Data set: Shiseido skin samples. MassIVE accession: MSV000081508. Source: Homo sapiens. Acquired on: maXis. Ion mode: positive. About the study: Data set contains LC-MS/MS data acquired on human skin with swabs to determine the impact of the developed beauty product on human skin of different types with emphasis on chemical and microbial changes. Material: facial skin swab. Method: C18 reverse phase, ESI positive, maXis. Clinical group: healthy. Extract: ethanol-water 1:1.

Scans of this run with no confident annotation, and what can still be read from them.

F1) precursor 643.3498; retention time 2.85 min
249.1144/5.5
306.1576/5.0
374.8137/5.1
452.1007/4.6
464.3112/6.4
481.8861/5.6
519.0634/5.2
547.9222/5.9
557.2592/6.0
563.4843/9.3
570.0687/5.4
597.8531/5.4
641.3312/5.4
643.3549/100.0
Ion formula probably C27H56NaO15+. Another ion of the same compound would help confirm this.

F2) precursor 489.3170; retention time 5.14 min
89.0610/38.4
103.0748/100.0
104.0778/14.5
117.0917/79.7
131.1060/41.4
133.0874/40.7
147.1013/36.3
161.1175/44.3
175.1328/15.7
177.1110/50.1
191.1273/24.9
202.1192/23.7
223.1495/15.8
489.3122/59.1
Ranked ion formulas (unconfirmed): C24H45N2O8+ (score 0.12, explains 93%). Fragments with one fitting formula: 89.0610 C4H9O2+. Commonly read as 89.0610 (polyethylene glycol unit), though other structures fit.

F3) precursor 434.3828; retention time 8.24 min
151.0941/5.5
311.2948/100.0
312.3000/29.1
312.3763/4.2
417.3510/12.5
Ion formula C24H52NO5+; adduct and structure open. Much of the strong signal is not assigned to this ion.

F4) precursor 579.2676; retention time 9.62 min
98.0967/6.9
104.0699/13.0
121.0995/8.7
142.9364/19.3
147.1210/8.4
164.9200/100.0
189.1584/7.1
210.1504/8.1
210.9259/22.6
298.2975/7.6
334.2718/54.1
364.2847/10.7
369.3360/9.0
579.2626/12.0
Fragments with one fitting formula: 104.0699 C4H10NO2+, 98.0967 C6H12N+.
